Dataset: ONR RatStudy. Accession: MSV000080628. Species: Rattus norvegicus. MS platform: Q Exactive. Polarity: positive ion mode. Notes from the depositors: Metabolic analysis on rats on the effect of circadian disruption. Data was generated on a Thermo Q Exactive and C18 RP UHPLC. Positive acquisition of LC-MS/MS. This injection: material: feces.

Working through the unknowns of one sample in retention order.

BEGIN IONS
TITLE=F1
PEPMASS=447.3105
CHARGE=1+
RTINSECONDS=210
81.0701 20 C6H9+
93.0701 10 C7H9+
95.0856 18 C7H11+
99.0805 9 C6H11O+
101.0598 6 C5H9O2+
105.0700 11 C8H9+
107.0856 16 C8H11+
109.1012 17 C8H13+
113.0962 19 C7H13O+
119.0857 10 C9H11+
121.1012 15
131.0856 7 C10H11+
133.1013 9 C10H13+
135.1167 9 C10H15+
140.0682 100
145.1011 12 C11H13+
147.1169 16 C11H15+
157.1013 9 C12H13+
159.1170 17 C12H15+
161.1328 9 C12H17+
171.1170 8 C13H15+
173.1324 7 C13H17+
185.1322 7 C14H17+
197.1329 9 C15H17+
199.1481 7 C15H19+
211.1485 9 C16H19+
225.1646 6 C17H21+
253.1955 12 C19H25+ loss of C8H18O5
291.1947 14 C18H27O3+ loss of C9H16O2
365.2852 11 C26H37O+ loss of CH6O4
383.2945 7 C26H39O2+ loss of CH2O2 + H2O
403.2473 10 C24H35O5+ loss of C3H8
411.2896 40 C27H39O3+ loss of 2 H2O
412.2921 14
429.3004 48 C27H41O4+ loss of H2O
430.3043 17
END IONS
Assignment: Ion formula C27H43O5+; adduct and structure open.

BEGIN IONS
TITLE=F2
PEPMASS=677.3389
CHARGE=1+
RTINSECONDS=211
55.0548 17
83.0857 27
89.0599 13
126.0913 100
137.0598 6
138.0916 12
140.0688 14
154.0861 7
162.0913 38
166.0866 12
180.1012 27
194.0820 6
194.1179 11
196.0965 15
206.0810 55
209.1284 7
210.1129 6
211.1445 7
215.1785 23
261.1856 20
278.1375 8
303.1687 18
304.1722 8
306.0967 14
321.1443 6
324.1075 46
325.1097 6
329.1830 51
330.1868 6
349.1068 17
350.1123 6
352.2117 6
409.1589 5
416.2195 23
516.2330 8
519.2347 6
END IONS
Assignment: Low-mass fragments fit 89.0599 C4H9O2+, 83.0857 C6H11+, 55.0548 C4H7+. Formula: undetermined. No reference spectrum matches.

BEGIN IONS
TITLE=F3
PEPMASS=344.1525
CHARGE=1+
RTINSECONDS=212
81.0700 14 C6H9+
93.0699 9 C7H9+
95.0855 12 C7H11+
99.0441 9 C5H7O2+
105.0698 12 C8H9+
107.0855 15 C8H11+
109.1012 11 C8H13+
119.0855 12 C9H11+
121.1012 19
131.0855 11 C10H11+
133.1012 16 C10H13+
135.1168 13 C10H15+
145.1012 16 C11H13+ loss of C5H13NO5S
147.1168 26 C11H15+ loss of C5H11NO5S
149.1325 9 C11H17+ loss of C5H9NO5S
157.1013 10 C12H13+ loss of C4H13NO5S
159.1169 43 C12H15+ loss of C4H11NO5S
161.1326 24 C12H17+ loss of C4H9NO5S
171.1167 10 C13H15+ loss of C3H11NO5S
173.1325 19 C13H17+ loss of C3H9NO5S
175.1481 9 C13H19+ loss of C3H7NO5S
185.1324 11 C14H17+ loss of C2H9NO5S
201.1275 9 C14H17O+ loss of C2H9NO4S
213.0580 38 C10H13O3S+ loss of C6H13NO2
229.1223 92 C15H17O2+ loss of CH9NO3S
230.1256 15
247.1327 86 C15H19O3+ loss of CH7NO2S
248.1361 14
253.1949 69
271.2053 23
281.2259 23
299.2362 26
309.2211 18
327.1260 58 C16H23O5S+ loss of NH3
327.2315 100
328.1286 12
END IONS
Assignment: Ion C16H26NO5S+, likely [M+NH4]+ of C16H22O5S; structure open.

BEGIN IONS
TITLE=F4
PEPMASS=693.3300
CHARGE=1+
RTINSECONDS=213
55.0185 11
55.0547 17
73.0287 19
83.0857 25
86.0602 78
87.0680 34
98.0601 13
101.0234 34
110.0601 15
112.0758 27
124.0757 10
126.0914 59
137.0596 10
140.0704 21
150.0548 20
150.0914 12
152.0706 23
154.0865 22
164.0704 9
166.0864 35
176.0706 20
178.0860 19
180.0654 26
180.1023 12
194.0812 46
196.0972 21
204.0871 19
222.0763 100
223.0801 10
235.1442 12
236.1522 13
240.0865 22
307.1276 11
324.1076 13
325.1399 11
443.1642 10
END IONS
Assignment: Low-mass fragments fit 101.0234 C4H5O3+, 86.0602 C4H8NO+, 83.0857 C6H11+, 73.0287 C3H5O2+, 55.0547 C4H7+, 55.0185 C3H3O+. Formula: undetermined. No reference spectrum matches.

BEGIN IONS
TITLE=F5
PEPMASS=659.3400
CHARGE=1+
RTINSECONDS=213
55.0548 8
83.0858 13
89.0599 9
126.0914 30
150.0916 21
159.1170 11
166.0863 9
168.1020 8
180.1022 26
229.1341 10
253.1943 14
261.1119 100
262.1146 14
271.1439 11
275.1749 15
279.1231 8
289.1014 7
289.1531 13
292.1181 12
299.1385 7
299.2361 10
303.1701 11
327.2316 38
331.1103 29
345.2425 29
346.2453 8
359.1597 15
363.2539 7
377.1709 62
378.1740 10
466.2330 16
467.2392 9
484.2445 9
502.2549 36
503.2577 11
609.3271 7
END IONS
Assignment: Low-mass fragments fit 159.1170 C12H15+, 89.0599 C4H9O2+, 83.0858 C6H11+, 55.0548 C4H7+. Formula: undetermined. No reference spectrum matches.

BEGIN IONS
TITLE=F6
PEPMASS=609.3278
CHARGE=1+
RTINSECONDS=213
124.0757 10 C7H10NO+
164.0706 3
180.1019 100 C10H14NO2+
181.1053 14
182.0813 3
303.1697 38 C17H23N2O3+
304.1728 10
317.1497 2
484.2416 2
END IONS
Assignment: Best ion formula, uncertain: C33H45N4O7+.

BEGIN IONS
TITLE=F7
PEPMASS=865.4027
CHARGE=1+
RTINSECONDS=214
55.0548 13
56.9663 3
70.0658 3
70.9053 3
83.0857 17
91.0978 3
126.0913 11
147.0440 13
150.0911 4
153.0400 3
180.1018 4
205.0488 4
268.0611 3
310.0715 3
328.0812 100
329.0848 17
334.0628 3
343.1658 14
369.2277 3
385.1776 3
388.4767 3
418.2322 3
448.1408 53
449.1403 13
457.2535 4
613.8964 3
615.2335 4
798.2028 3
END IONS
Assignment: Low-mass fragments fit 83.0857 C6H11+, 55.0548 C4H7+. Formula: undetermined. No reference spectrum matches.

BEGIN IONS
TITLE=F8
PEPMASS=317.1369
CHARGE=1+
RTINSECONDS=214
67.0547 5 C5H7+
81.0701 8 C6H9+
93.0698 7 C7H9+
95.0855 12 C7H11+
105.0699 6 C8H9+
107.0492 6 C7H7O+
107.0855 13 C8H11+
109.1012 12 C8H13+
119.0855 9 C9H11+ loss of C7H11NaO5
121.1011 12
123.1168 8 C9H15+ loss of C7H7NaO5
131.0856 6 C10H11+ loss of C6H11NaO5
133.1012 9 C10H13+ loss of C6H9NaO5
135.1169 7 C10H15+ loss of C6H7NaO5
145.1013 8 C11H13+ loss of C5H9NaO5
147.1169 14 C11H15+ loss of C5H7NaO5
159.1167 7 C12H15+ loss of C4H7NaO5
161.1326 5 C12H17+ loss of C4H5NaO5
163.1120 6 C11H15O+ loss of C5H7NaO4
171.1167 6 C13H15+ loss of C3H7NaO5
173.1324 7 C13H17+ loss of C3H5NaO5
187.1481 6 C14H19+ loss of C2H3NaO5
197.1326 11 C15H17+ loss of CH5NaO5
211.1483 9
215.1432 13 C15H19O+ loss of CH3NaO4
243.2119 5
253.1951 22
271.2053 22
272.2090 7
282.2052 6
299.1248 38 C16H20NaO4+ loss of H2O
299.1996 16
299.2362 5
300.1283 7
300.2170 16
317.1359 100 C16H22NaO5+ precursor
END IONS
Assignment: Ion C16H22NaO5+, likely [M+Na]+ of C16H22O5; structure open.

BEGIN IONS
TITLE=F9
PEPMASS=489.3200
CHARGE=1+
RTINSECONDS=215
67.0547 2 C5H7+
69.0702 3 C5H9+
81.0702 6 C6H9+
83.0855 3 C6H11+
85.0649 4 C5H9O+
91.0542 2 C7H7+
93.0702 5 C7H9+
95.0856 7 C7H11+
105.0700 3 C8H9+
107.0855 8 C8H11+
109.1011 8 C8H13+
119.0858 5 C9H11+
121.1012 8
123.1167 3 C9H15+
125.0959 3 C8H13O+
126.0913 2
133.1010 5 C10H13+
135.1168 3 C10H15+
137.0962 3 C9H13O+
140.0683 4
145.1013 3 C11H13+
147.1172 5 C11H15+
149.0961 4 C10H13O+
149.1326 3 C11H17+
151.1118 2 C10H15O+
157.1015 3 C12H13+
159.1170 5 C12H15+
171.1169 3 C13H15+
173.1322 4 C13H17+
175.1485 3 C13H19+
180.1019 11
187.1485 3 C14H19+
197.1325 2 C15H17+
447.2718 6 C24H40NaO6+ loss of C3H6
471.3086 4 C27H44NaO5+ loss of H2O
489.3190 100 C27H46NaO6+ precursor
END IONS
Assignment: Ion C27H46NaO6+, likely [M+Na]+ of C27H46O6; structure open.

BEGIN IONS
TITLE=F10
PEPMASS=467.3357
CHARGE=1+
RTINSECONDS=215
67.0546 26 C5H7+
81.0701 48 C6H9+
93.0701 29 C7H9+
95.0856 47 C7H11+
99.0805 19 C6H11O+
105.0698 22 C8H9+
107.0855 39 C8H11+
109.1012 100 C8H13+
119.0855 35 C9H11+
121.1009 36
125.0960 21 C8H13O+
133.1012 22 C10H13+
135.1165 19 C10H15+
139.0502 77
145.1011 30 C11H13+
147.1166 22 C11H15+
151.1123 19 C10H15O+
157.1015 21 C12H13+
159.1171 24 C12H15+
161.1329 19 C12H17+
169.1007 20 C13H13+
171.1171 20 C13H15+
185.1323 21 C14H17+
199.1478 19 C15H19+
251.1799 35 C19H23+
269.1905 25
339.2322 21
357.2429 52
359.2741 22
377.2845 57 C27H37O+ loss of H10O5
378.2864 22
395.2949 87 C27H39O2+ loss of H8O4
396.2983 26
413.3048 77 C27H41O3+ loss of 3 H2O
414.3097 26
431.3161 37 C27H43O4+ loss of 2 H2O
END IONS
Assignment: Best ion formula, uncertain: C27H47O6+.

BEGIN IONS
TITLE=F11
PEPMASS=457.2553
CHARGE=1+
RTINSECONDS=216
67.0546 3 C5H7+
69.0702 4 C5H9+
81.0701 8 C6H9+
83.0854 3 C6H11+
93.0701 6 C7H9+
95.0855 8 C7H11+
97.0647 3 C6H9O+
105.0700 5 C8H9+
107.0854 6 C8H11+
109.1012 6 C8H13+
119.0855 4 C9H11+
121.1012 6
123.1168 5 C9H15+
126.0911 3
131.0851 3 C10H11+
133.1011 5 C10H13+
135.1169 6 C10H15+
145.1013 5 C11H13+
147.1165 6 C11H15+
149.0962 3 C10H13O+
149.1325 3 C11H17+
157.1011 3 C12H13+
159.1167 9 C12H15+
161.1324 3 C12H17+
166.0864 13
171.1167 3 C13H15+
180.1017 5
183.1170 2 C14H15+
187.1481 2 C14H19+
188.1283 3
199.1482 3 C15H19+
213.1639 3 C16H21+
421.2400 3
439.2450 27 C25H36NaO5+ loss of H2O
440.2479 8
457.2556 100 C25H38NaO6+ precursor
END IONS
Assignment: Ion C25H38NaO6+, likely [M+Na]+ of C25H38O6; structure open. A better scan would help confirm this.

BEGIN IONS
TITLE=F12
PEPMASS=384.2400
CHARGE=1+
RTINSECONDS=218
81.0701 42 C6H9+
85.0648 38 C5H9O+
93.0699 36 C7H9+
95.0855 51 C7H11+
105.0700 28 C8H9+
107.0856 41 C8H11+
109.1012 31 C8H13+
119.0855 34 C9H11+
121.1013 39
131.0852 27 C10H11+
133.1012 32 C10H13+
135.1167 22 C10H15+
145.1010 42 C11H13+
147.1169 41 C11H15+
157.1013 24 C12H13+
159.1169 38 C12H15+
161.1325 21 C12H17+
169.1009 21 C13H13+
171.1170 41 C13H15+
173.1326 37 C13H17+
185.1329 24 C14H17+ loss of C6H17NO6
189.1273 24 C13H17O+ loss of C7H17NO5
197.1327 27 C15H17+ loss of C5H17NO6
211.1483 25 C16H19+ loss of C4H15NO6
225.1638 21 C17H21+ loss of C3H13NO6
248.2006 21 C16H26NO+ loss of C4H8O5
253.1948 23 C19H25+ loss of CH9NO6
266.2112 100 C16H28NO2+ loss of C4H6O4
267.2139 30
285.1848 25 C19H25O2+ loss of CH9NO4
295.2040 37
313.2151 50
331.2268 54
349.2440 21
367.2261 21
367.2663 32
END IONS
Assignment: Best ion formula, uncertain: C20H34NO6+. A better scan would help confirm this.

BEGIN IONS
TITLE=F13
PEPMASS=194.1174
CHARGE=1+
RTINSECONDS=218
58.0656 16 C3H8N+ loss of C8H8O2
67.0546 10 C5H7+ loss of C6H9NO2
69.0702 8 C5H9+ loss of C6H7NO2
79.0545 7 C6H7+ loss of C5H9NO2
81.0701 18 C6H9+ loss of C5H7NO2
91.0543 16 C7H7+ loss of C4H9NO2
93.0699 11 C7H9+ loss of C4H7NO2
95.0492 13 C6H7O+ loss of C5H9NO
95.0856 4 C7H11+ loss of C4H5NO2
97.0648 13 C6H9O+ loss of C5H7NO
99.0805 5 C6H11O+ loss of C5H5NO
105.0698 9 C8H9+ loss of C3H7NO2
107.0490 5 C7H7O+ loss of C4H9NO
107.0855 5 C8H11+ loss of C3H5NO2
107.9598 10
109.0649 8 C7H9O+ loss of C4H7NO
109.9587 13
113.0597 10 C6H9O2+ loss of C5H7N
119.0856 16 C9H11+ loss of C2H5NO2
121.1012 5
129.0698 7 C10H9+ loss of CH7NO2
131.0855 6 C10H11+ loss of CH5NO2
133.1011 14 C10H13+ loss of CH3NO2
135.0440 45 C8H7O2+ loss of C3H9N
135.1169 6 C10H15+ loss of CHNO2
136.0476 5
147.1168 79
148.1202 12
149.0962 19 C10H13O+ loss of CH3NO
152.0596 5
157.1013 32
158.1046 5
165.1274 5
175.1118 65
176.1152 11
194.1170 100 C11H16NO2+ precursor
END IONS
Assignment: Best ion formula, uncertain: C11H16NO2+.

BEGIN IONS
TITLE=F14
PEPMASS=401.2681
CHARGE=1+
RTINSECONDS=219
55.0548 22 C4H7+
67.0545 22 C5H7+
81.0701 44 C6H9+
83.0857 21 C6H11+
93.0699 47 C7H9+
95.0855 53 C7H11+
97.1012 34 C7H13+
101.0598 29 C5H9O2+
105.0700 32 C8H9+
107.0856 51 C8H11+
109.1012 28 C8H13+
119.0855 36 C9H11+
121.1012 56
125.0960 32 C8H13O+
131.0855 34 C10H11+
133.1010 32 C10H13+
135.1168 29 C10H15+
145.1009 42 C11H13+
147.1169 85 C11H15+
149.0962 35 C10H13O+
157.1013 31 C12H13+
159.1171 54 C12H15+
161.1326 28 C12H17+
165.1272 45 C11H17O+
167.1066 22 C10H15O2+
169.1011 30 C13H13+
171.1164 40 C13H15+
173.1324 39 C13H17+
177.1272 22 C12H17O+
189.1116 30 C9H17O4+
248.2013 26
266.2115 100
365.2473 69 C25H33O2+ loss of 2 H2O
383.2586 91 C25H35O3+ loss of H2O
384.2659 29 C25H36O3+•
401.2723 33 C25H37O4+ precursor
END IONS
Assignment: Ion C25H37O4+, likely [M+H]+ of C25H36O4; structure open.

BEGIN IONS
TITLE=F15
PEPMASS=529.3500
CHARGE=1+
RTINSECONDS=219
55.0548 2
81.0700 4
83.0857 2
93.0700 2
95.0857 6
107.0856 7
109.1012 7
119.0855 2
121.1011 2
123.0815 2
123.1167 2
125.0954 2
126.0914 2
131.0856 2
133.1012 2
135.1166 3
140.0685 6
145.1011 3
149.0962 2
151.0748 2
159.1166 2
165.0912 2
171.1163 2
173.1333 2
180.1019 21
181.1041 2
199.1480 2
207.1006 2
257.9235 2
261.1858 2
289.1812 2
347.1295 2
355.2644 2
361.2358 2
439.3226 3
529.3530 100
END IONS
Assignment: Low-mass fragments fit 173.1333 C13H17+, 171.1163 C13H15+, 159.1166 C12H15+, 145.1011 C11H13+, 135.1166 C10H15+, 133.1012 C10H13+, 131.0856 C10H11+, 123.1167 C9H15+, 123.0815 C8H11O+, 119.0855 C9H11+, 109.1012 C8H13+, 107.0856 C8H11+, 95.0857 C7H11+, 93.0700 C7H9+, 83.0857 C6H11+, 81.0700 C6H9+, 55.0548 C4H7+. Formula: undetermined. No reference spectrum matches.

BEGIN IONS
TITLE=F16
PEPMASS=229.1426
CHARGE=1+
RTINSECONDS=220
67.0546 7 C5H7+ loss of C7H14O4
69.0703 6 C5H9+ loss of C7H12O4
79.0544 3
81.0701 16 C6H9+ loss of C6H12O4
91.0542 9 C7H7+ loss of C5H14O4
95.0492 6 C6H7O+ loss of C6H14O3
95.0856 3
97.0648 8 C6H9O+ loss of C6H12O3
99.0804 5 C6H11O+ loss of C6H10O3
105.0699 9 C8H9+ loss of C4H12O4
107.0491 7 C7H7O+ loss of C5H14O3
107.0855 4
109.0648 5 C7H9O+ loss of C5H12O3
113.0597 8 C6H9O2+ loss of C6H12O2
119.0855 14 C9H11+ loss of C3H10O4
121.1012 5
123.1168 6 C9H15+ loss of C3H6O4
129.0698 4 C10H9+ loss of C2H12O4
131.0856 4
133.1012 10 C10H13+ loss of C2H8O4
147.1168 100 C11H15+ loss of CH6O4
148.1202 13
149.0962 6 C10H13O+ loss of C2H8O3
157.1013 29 C12H13+ loss of H8O4
158.1044 4
165.1274 25 C11H17O+ loss of CH2O2 + H2O
166.1312 3
175.1118 69 C12H15O+ loss of 3 H2O
176.1152 10
178.0463 19
187.0516 18
193.1223 87 C12H17O2+ loss of 2 H2O
194.1257 14
196.0567 12
211.1325 9 C12H19O3+ loss of H2O
229.1430 69 C12H21O4+ precursor
END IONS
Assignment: Likely the lipid FA 12:2;O2 (C12H20O4, [M+H]+).
